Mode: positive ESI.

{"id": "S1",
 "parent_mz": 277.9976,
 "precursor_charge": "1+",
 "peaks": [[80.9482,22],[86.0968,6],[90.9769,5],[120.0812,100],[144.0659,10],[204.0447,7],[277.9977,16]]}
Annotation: Ion formula probably C9H7Cl2N5Na+. This ion alone may not settle the call. Much of the strong signal is not assigned to this ion. Elutes at 159 s.

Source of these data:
Organism or sample type: Homo sapiens
Mass spectrometer: Q Exactive
Sample metadata: material: serum
Project: U19 T1000 Serum Untargeted Metabolomics
Repository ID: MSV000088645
